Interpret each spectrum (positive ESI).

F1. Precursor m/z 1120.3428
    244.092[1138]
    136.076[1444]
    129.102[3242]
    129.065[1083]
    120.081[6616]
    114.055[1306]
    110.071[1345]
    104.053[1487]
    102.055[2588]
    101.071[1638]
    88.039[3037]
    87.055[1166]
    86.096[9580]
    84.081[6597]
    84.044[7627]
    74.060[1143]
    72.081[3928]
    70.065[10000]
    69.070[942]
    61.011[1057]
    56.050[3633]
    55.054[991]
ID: Small ions: 136.076 C8H10NO+, 129.102 C6H13N2O+, 129.065 C5H9N2O2+, 120.081 C8H10N+, 114.055 C5H8NO2+, 110.071 C5H8N3+, 102.055 C4H8NO2+, 101.071 C4H9N2O+, 88.039 C3H6NO2+, 87.055 C3H7N2O+, 86.096 C5H12N+, 84.081 C5H10N+, 84.044 C4H6NO+, 74.060 C3H8NO+, 72.081 C4H10N+, 70.065 C4H8N+, 69.070 C5H9+, 56.050 C3H6N+, 55.054 C4H7+. Possible markers: 120.081 (phenylalanine immonium), 86.096 (leucine or isoleucine immonium), 84.081 (lysine or pipecolate immonium). No confident formula. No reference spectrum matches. Observed at 314 s.

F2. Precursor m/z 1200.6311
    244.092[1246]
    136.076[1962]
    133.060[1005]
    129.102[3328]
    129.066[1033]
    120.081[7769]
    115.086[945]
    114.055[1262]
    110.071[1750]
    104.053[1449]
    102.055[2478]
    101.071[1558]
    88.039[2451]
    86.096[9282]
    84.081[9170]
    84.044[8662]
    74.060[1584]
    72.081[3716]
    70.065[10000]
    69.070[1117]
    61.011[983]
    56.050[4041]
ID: Small ions: 136.076 C8H10NO+, 129.102 C6H13N2O+, 129.066 C5H9N2O2+, 120.081 C8H10N+, 115.086 C5H11N2O+, 114.055 C5H8NO2+, 110.071 C5H8N3+, 102.055 C4H8NO2+, 101.071 C4H9N2O+, 88.039 C3H6NO2+, 86.096 C5H12N+, 84.081 C5H10N+, 84.044 C4H6NO+, 74.060 C3H8NO+, 72.081 C4H10N+, 70.065 C4H8N+, 69.070 C5H9+, 56.050 C3H6N+. Possible markers: 136.076 (tyrosine immonium), 120.081 (phenylalanine immonium), 110.071 (histidine immonium). No confident formula. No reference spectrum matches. Observed at 315 s.

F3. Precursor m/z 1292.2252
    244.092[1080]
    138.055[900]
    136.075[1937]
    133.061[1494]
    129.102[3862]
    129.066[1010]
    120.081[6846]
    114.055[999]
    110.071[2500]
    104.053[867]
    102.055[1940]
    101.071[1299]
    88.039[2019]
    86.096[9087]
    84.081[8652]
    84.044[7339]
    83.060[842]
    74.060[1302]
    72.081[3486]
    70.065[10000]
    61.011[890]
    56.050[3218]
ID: Small ions: 138.055 C7H8NO2+, 136.075 C8H10NO+, 129.102 C6H13N2O+, 129.066 C5H9N2O2+, 120.081 C8H10N+, 114.055 C5H8NO2+, 110.071 C5H8N3+, 102.055 C4H8NO2+, 101.071 C4H9N2O+, 88.039 C3H6NO2+, 86.096 C5H12N+, 84.081 C5H10N+, 84.044 C4H6NO+, 83.060 C4H7N2+, 74.060 C3H8NO+, 72.081 C4H10N+, 70.065 C4H8N+, 56.050 C3H6N+. Possible markers: 136.075 (tyrosine immonium), 120.081 (phenylalanine immonium), 110.071 (histidine immonium). No confident formula. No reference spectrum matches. Observed at 315 s.

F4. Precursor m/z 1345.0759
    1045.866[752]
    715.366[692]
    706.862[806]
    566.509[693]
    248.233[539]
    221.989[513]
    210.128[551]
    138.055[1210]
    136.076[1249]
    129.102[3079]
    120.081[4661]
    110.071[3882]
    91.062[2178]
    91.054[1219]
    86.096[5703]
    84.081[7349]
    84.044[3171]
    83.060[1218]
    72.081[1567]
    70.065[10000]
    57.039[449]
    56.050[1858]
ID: Small ions: 138.055 C7H8NO2+, 136.076 C8H10NO+, 129.102 C6H13N2O+, 120.081 C8H10N+, 110.071 C5H8N3+, 91.054 C7H7+, 86.096 C5H12N+, 84.081 C5H10N+, 84.044 C4H6NO+, 83.060 C4H7N2+, 72.081 C4H10N+, 70.065 C4H8N+, 56.050 C3H6N+. Possible markers: 120.081 (phenylalanine immonium), 110.071 (histidine immonium), 86.096 (leucine or isoleucine immonium). No confident formula. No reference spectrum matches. Observed at 322 s.

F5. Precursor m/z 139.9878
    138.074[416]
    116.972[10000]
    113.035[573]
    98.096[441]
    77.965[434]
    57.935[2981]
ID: Reads as nickel adduct ion (NiC4H6N2+). (p = 0.60). Observed at 317 s.

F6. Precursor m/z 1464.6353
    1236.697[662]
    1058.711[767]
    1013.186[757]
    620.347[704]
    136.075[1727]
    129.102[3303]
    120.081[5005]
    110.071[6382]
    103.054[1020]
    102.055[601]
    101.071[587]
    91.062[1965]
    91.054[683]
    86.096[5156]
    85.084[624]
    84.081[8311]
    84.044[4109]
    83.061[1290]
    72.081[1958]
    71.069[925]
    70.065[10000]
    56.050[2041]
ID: Small ions: 136.075 C8H10NO+, 129.102 C6H13N2O+, 120.081 C8H10N+, 110.071 C5H8N3+, 103.054 C8H7+, 102.055 C4H8NO2+, 101.071 C4H9N2O+, 91.054 C7H7+, 86.096 C5H12N+, 84.081 C5H10N+, 84.044 C4H6NO+, 83.061 C4H7N2+, 72.081 C4H10N+, 70.065 C4H8N+, 56.050 C3H6N+. Possible markers: 136.075 (tyrosine immonium), 120.081 (phenylalanine immonium), 110.071 (histidine immonium). No confident formula. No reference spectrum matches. Observed at 315 s.

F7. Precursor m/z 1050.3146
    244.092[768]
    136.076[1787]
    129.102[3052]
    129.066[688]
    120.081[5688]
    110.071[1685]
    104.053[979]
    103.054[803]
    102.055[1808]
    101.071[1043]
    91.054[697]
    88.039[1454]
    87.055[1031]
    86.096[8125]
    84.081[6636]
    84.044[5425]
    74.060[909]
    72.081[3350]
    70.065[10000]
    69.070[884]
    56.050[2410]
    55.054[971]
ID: Small ions: 136.076 C8H10NO+, 129.102 C6H13N2O+, 129.066 C5H9N2O2+, 120.081 C8H10N+, 110.071 C5H8N3+, 103.054 C8H7+, 102.055 C4H8NO2+, 101.071 C4H9N2O+, 91.054 C7H7+, 88.039 C3H6NO2+, 87.055 C3H7N2O+, 86.096 C5H12N+, 84.081 C5H10N+, 84.044 C4H6NO+, 74.060 C3H8NO+, 72.081 C4H10N+, 70.065 C4H8N+, 69.070 C5H9+, 56.050 C3H6N+, 55.054 C4H7+. Possible markers: 136.076 (tyrosine immonium), 120.081 (phenylalanine immonium), 110.071 (histidine immonium). No confident formula. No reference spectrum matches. Observed at 316 s.

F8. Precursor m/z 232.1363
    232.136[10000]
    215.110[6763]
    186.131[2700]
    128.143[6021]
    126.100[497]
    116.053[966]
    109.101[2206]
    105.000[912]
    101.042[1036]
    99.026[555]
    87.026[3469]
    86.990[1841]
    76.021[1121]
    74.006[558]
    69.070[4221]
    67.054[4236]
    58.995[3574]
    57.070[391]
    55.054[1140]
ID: [M+H]+ of C11H21NO2S, probably 2-heptyl-1,3-thiazolidine-4-carboxylic acid, CCCCCCCC1NC(C(=O)O)CS1. Likely class: Carboxylic acids and derivatives. (p = 0.71). Observed at 320 s.
Assigned peaks: 232.136: C11H22NO2S+ (precursor); 215.110: C11H19O2S+; 186.131: C10H20NS+; 128.143: C8H18N+; 116.053: C5H10NS+; 109.101: C8H13+; 105.000: C3H5O2S+; 101.042: C5H9S+; 99.026: C5H7S+; 87.026: C4H7S+; 86.990: C3H3OS+; 76.021: C2H6NS+; 74.006: C2H4NS+; 69.070: C5H9+; 67.054: C5H7+; 58.995: C2H3S+; 57.070: C4H9+ (*CCCC); 55.054: C4H7+
Ranked candidates for C11H21NO2S [M+H]+: 71% 2-heptyl-1,3-thiazolidine-4-carboxylic acid, CCCCCCCC1NC(C(=O)O)CS1; 3% 2-heptan-3-yl-1,3-thiazolidine-4-carboxylic acid, CCCCC(CC)C1NC(C(=O)O)CS1; 26% none of these

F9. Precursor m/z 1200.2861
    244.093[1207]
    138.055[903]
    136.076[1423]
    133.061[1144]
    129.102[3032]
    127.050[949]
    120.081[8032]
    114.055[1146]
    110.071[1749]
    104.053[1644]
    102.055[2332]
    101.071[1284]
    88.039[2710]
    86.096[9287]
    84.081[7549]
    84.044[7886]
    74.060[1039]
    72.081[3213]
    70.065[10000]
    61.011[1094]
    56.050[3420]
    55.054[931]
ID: Small ions: 138.055 C7H8NO2+, 136.076 C8H10NO+, 129.102 C6H13N2O+, 127.050 C5H7N2O2+, 120.081 C8H10N+, 114.055 C5H8NO2+, 110.071 C5H8N3+, 102.055 C4H8NO2+, 101.071 C4H9N2O+, 88.039 C3H6NO2+, 86.096 C5H12N+, 84.081 C5H10N+, 84.044 C4H6NO+, 74.060 C3H8NO+, 72.081 C4H10N+, 70.065 C4H8N+, 56.050 C3H6N+, 55.054 C4H7+. Possible markers: 120.081 (phenylalanine immonium), 110.071 (histidine immonium), 86.096 (leucine or isoleucine immonium). No confident formula. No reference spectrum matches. Observed at 315 s.

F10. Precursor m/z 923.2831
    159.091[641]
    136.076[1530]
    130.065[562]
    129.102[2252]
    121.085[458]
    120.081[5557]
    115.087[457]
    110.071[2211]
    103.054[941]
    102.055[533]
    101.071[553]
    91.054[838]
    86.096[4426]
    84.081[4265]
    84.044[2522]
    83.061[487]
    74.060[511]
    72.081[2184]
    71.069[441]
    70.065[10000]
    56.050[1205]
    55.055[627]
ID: Small ions: 159.091 C10H11N2+, 136.076 C8H10NO+, 130.065 C9H8N+, 129.102 C6H13N2O+, 120.081 C8H10N+, 110.071 C5H8N3+, 103.054 C8H7+, 102.055 C4H8NO2+, 101.071 C4H9N2O+, 91.054 C7H7+, 86.096 C5H12N+, 84.081 C5H10N+, 84.044 C4H6NO+, 74.060 C3H8NO+, 72.081 C4H10N+, 70.065 C4H8N+, 56.050 C3H6N+, 55.055 C4H7+. Possible markers: 136.076 (tyrosine immonium), 120.081 (phenylalanine immonium), 110.071 (histidine immonium). No confident formula. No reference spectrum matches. Observed at 318 s.

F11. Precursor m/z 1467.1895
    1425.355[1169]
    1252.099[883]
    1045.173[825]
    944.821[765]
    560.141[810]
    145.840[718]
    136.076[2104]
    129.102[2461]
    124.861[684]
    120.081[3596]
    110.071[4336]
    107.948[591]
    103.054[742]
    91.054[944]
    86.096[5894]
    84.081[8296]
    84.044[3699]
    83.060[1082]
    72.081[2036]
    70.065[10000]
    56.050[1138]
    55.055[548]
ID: Small ions: 136.076 C8H10NO+, 129.102 C6H13N2O+, 120.081 C8H10N+, 110.071 C5H8N3+, 103.054 C8H7+, 91.054 C7H7+, 86.096 C5H12N+, 84.081 C5H10N+, 84.044 C4H6NO+, 83.060 C4H7N2+, 72.081 C4H10N+, 70.065 C4H8N+, 56.050 C3H6N+, 55.055 C4H7+. Possible markers: 136.076 (tyrosine immonium), 120.081 (phenylalanine immonium), 110.071 (histidine immonium). No confident formula. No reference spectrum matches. Observed at 316 s.

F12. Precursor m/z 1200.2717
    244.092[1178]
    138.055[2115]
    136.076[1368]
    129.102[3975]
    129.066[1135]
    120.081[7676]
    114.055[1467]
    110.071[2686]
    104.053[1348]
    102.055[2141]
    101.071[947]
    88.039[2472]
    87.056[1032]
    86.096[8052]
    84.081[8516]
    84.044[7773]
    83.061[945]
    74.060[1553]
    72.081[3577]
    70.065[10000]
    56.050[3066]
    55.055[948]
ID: Small ions: 138.055 C7H8NO2+, 129.102 C6H13N2O+, 129.066 C5H9N2O2+, 120.081 C8H10N+, 114.055 C5H8NO2+, 110.071 C5H8N3+, 102.055 C4H8NO2+, 101.071 C4H9N2O+, 88.039 C3H6NO2+, 87.056 C3H7N2O+, 86.096 C5H12N+, 84.081 C5H10N+, 84.044 C4H6NO+, 83.061 C4H7N2+, 74.060 C3H8NO+, 72.081 C4H10N+, 70.065 C4H8N+, 56.050 C3H6N+, 55.055 C4H7+. Possible markers: 120.081 (phenylalanine immonium), 110.071 (histidine immonium), 86.096 (leucine or isoleucine immonium). No confident formula. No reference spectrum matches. Observed at 321 s.

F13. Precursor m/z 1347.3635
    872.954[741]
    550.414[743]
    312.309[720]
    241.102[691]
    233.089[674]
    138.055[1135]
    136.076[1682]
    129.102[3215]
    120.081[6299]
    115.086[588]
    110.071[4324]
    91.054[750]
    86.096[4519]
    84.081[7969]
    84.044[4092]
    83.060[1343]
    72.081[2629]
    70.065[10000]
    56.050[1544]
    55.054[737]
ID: Small ions: 138.055 C7H8NO2+, 136.076 C8H10NO+, 129.102 C6H13N2O+, 120.081 C8H10N+, 115.086 C5H11N2O+, 110.071 C5H8N3+, 91.054 C7H7+, 86.096 C5H12N+, 84.081 C5H10N+, 84.044 C4H6NO+, 83.060 C4H7N2+, 72.081 C4H10N+, 70.065 C4H8N+, 56.050 C3H6N+, 55.054 C4H7+. Possible markers: 136.076 (tyrosine immonium), 120.081 (phenylalanine immonium), 110.071 (histidine immonium). No confident formula. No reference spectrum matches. Observed at 319 s.

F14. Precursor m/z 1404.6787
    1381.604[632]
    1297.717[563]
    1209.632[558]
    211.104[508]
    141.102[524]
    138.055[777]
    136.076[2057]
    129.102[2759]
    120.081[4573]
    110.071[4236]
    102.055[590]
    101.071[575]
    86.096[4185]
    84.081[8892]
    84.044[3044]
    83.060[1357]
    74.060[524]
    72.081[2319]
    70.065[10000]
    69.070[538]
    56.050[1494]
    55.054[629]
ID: Small ions: 141.102 C7H13N2O+, 138.055 C7H8NO2+, 136.076 C8H10NO+, 129.102 C6H13N2O+, 120.081 C8H10N+, 110.071 C5H8N3+, 102.055 C4H8NO2+, 101.071 C4H9N2O+, 86.096 C5H12N+, 84.081 C5H10N+, 84.044 C4H6NO+, 83.060 C4H7N2+, 74.060 C3H8NO+, 72.081 C4H10N+, 70.065 C4H8N+, 69.070 C5H9+, 56.050 C3H6N+, 55.054 C4H7+. Possible markers: 136.076 (tyrosine immonium), 120.081 (phenylalanine immonium), 110.071 (histidine immonium). No confident formula. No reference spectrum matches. Observed at 318 s.

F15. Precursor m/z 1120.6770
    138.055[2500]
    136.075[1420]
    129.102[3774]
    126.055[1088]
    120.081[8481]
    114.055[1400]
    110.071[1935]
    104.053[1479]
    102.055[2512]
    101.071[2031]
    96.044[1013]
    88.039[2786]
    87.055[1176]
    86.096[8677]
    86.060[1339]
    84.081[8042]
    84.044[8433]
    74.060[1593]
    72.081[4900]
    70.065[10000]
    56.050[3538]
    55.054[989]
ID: Tentatively the lipid LPC 18:2;O2 (C26H50NO9P, [2M+NH4]+). Another ion of the same compound would help confirm this. (p = 0.57). Observed at 322 s.
Assigned peaks: 138.055: C7H8NO2+; 136.075: C8H10NO+; 129.102: C6H13N2O+; 126.055: C6H8NO2+; 120.081: C8H10N+; 114.055: C5H8NO2+; 110.071: C5H8N3+; 102.055: C4H8NO2+; 101.071: C4H9N2O+; 96.044: C5H6NO+; 88.039: C3H6NO2+; 87.055: C3H7N2O+; 86.096: C5H12N+; 86.060: C4H8NO+; 84.081: C5H10N+; 84.044: C4H6NO+; 74.060: C3H8NO+; 72.081: C4H10N+; 70.065: C4H8N+; 56.050: C3H6N+; 55.054: C4H7+

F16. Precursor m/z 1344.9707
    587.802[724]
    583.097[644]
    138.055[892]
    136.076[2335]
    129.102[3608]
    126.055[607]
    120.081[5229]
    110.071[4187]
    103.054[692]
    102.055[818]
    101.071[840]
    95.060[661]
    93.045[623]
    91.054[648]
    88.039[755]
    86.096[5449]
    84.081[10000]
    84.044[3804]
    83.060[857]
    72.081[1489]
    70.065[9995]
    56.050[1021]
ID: Small ions: 138.055 C7H8NO2+, 136.076 C8H10NO+, 129.102 C6H13N2O+, 126.055 C6H8NO2+, 120.081 C8H10N+, 110.071 C5H8N3+, 103.054 C8H7+, 102.055 C4H8NO2+, 101.071 C4H9N2O+, 95.060 C5H7N2+, 93.045 C5H5N2+, 91.054 C7H7+, 88.039 C3H6NO2+, 86.096 C5H12N+, 84.081 C5H10N+, 84.044 C4H6NO+, 83.060 C4H7N2+, 72.081 C4H10N+, 70.065 C4H8N+, 56.050 C3H6N+. Possible markers: 136.076 (tyrosine immonium), 120.081 (phenylalanine immonium), 110.071 (histidine immonium). No confident formula. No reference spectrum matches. Observed at 317 s.

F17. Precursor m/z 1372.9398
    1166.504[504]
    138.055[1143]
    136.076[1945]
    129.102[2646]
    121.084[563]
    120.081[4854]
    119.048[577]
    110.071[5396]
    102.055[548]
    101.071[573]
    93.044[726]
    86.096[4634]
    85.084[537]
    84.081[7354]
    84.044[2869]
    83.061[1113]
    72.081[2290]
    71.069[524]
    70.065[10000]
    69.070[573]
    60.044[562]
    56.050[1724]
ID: Small ions: 138.055 C7H8NO2+, 136.076 C8H10NO+, 129.102 C6H13N2O+, 120.081 C8H10N+, 110.071 C5H8N3+, 102.055 C4H8NO2+, 101.071 C4H9N2O+, 93.044 C5H5N2+, 86.096 C5H12N+, 84.081 C5H10N+, 84.044 C4H6NO+, 83.061 C4H7N2+, 72.081 C4H10N+, 70.065 C4H8N+, 69.070 C5H9+, 60.044 C2H6NO+, 56.050 C3H6N+. Possible markers: 136.076 (tyrosine immonium), 120.081 (phenylalanine immonium), 110.071 (histidine immonium). No confident formula. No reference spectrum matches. Observed at 316 s.

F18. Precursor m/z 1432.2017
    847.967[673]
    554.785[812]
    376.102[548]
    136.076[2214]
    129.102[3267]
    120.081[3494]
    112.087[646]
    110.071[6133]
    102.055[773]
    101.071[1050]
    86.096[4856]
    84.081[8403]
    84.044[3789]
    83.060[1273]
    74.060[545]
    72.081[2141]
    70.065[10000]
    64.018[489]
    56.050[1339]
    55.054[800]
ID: Small ions: 136.076 C8H10NO+, 129.102 C6H13N2O+, 120.081 C8H10N+, 112.087 C5H10N3+, 110.071 C5H8N3+, 102.055 C4H8NO2+, 101.071 C4H9N2O+, 86.096 C5H12N+, 84.081 C5H10N+, 84.044 C4H6NO+, 83.060 C4H7N2+, 74.060 C3H8NO+, 72.081 C4H10N+, 70.065 C4H8N+, 56.050 C3H6N+, 55.054 C4H7+. Possible markers: 136.076 (tyrosine immonium), 120.081 (phenylalanine immonium), 110.071 (histidine immonium). No confident formula. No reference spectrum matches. Observed at 325 s.

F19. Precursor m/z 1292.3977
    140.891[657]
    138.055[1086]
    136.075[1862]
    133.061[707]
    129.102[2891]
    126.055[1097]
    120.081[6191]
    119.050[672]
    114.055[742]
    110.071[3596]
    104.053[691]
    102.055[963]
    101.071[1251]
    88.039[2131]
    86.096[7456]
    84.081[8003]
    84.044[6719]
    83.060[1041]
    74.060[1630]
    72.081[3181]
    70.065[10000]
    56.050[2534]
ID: Small ions: 138.055 C7H8NO2+, 136.075 C8H10NO+, 129.102 C6H13N2O+, 126.055 C6H8NO2+, 120.081 C8H10N+, 114.055 C5H8NO2+, 110.071 C5H8N3+, 102.055 C4H8NO2+, 101.071 C4H9N2O+, 88.039 C3H6NO2+, 86.096 C5H12N+, 84.081 C5H10N+, 84.044 C4H6NO+, 83.060 C4H7N2+, 74.060 C3H8NO+, 72.081 C4H10N+, 70.065 C4H8N+, 56.050 C3H6N+. Possible markers: 136.075 (tyrosine immonium), 120.081 (phenylalanine immonium), 110.071 (histidine immonium). No confident formula. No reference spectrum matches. Observed at 323 s.

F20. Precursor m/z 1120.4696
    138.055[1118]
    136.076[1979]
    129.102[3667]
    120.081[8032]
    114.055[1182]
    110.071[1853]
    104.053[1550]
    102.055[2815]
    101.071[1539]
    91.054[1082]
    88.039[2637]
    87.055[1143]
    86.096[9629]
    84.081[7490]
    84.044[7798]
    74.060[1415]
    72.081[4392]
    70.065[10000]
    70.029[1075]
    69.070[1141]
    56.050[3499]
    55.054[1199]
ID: Small ions: 138.055 C7H8NO2+, 136.076 C8H10NO+, 129.102 C6H13N2O+, 120.081 C8H10N+, 114.055 C5H8NO2+, 110.071 C5H8N3+, 102.055 C4H8NO2+, 101.071 C4H9N2O+, 91.054 C7H7+, 88.039 C3H6NO2+, 87.055 C3H7N2O+, 86.096 C5H12N+, 84.081 C5H10N+, 84.044 C4H6NO+, 74.060 C3H8NO+, 72.081 C4H10N+, 70.065 C4H8N+, 70.029 C3H4NO+, 69.070 C5H9+, 56.050 C3H6N+, 55.054 C4H7+. Possible markers: 136.076 (tyrosine immonium), 120.081 (phenylalanine immonium), 110.071 (histidine immonium). No confident formula. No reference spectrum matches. Observed at 317 s.

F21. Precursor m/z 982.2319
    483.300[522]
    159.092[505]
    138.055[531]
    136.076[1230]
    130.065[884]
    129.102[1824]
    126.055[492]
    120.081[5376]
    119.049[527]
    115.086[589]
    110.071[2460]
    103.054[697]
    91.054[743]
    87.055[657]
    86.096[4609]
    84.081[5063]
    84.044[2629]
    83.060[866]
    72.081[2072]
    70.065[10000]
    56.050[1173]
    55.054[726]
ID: Small ions: 159.092 C10H11N2+, 138.055 C7H8NO2+, 136.076 C8H10NO+, 130.065 C9H8N+, 129.102 C6H13N2O+, 120.081 C8H10N+, 115.086 C5H11N2O+, 110.071 C5H8N3+, 103.054 C8H7+, 91.054 C7H7+, 87.055 C3H7N2O+, 86.096 C5H12N+, 84.081 C5H10N+, 84.044 C4H6NO+, 83.060 C4H7N2+, 72.081 C4H10N+, 70.065 C4H8N+, 56.050 C3H6N+, 55.054 C4H7+. Possible markers: 120.081 (phenylalanine immonium), 110.071 (histidine immonium), 86.096 (leucine or isoleucine immonium). No confident formula. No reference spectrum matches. Observed at 321 s.

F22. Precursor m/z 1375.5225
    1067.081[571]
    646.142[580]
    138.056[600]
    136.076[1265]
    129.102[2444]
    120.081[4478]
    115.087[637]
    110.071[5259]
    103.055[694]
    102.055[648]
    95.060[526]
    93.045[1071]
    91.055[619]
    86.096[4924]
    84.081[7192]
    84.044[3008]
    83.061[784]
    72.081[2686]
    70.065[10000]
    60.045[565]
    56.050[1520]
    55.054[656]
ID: Small ions: 136.076 C8H10NO+, 129.102 C6H13N2O+, 120.081 C8H10N+, 115.087 C5H11N2O+, 110.071 C5H8N3+, 103.055 C8H7+, 102.055 C4H8NO2+, 95.060 C5H7N2+, 93.045 C5H5N2+, 91.055 C7H7+, 86.096 C5H12N+, 84.081 C5H10N+, 84.044 C4H6NO+, 83.061 C4H7N2+, 72.081 C4H10N+, 70.065 C4H8N+, 60.045 C2H6NO+, 56.050 C3H6N+, 55.054 C4H7+. Possible markers: 120.081 (phenylalanine immonium), 110.071 (histidine immonium), 86.096 (leucine or isoleucine immonium). No confident formula. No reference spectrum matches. Observed at 318 s.

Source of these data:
Sample origin: Mus musculus
MS platform: Q Exactive
Study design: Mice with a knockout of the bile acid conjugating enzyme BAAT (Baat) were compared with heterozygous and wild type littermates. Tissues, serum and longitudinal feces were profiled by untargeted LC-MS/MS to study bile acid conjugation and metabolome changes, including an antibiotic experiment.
Extract: 70% methanol
Material: feces
Genotype: wild type
Title: BAAT knockout mouse metabolome
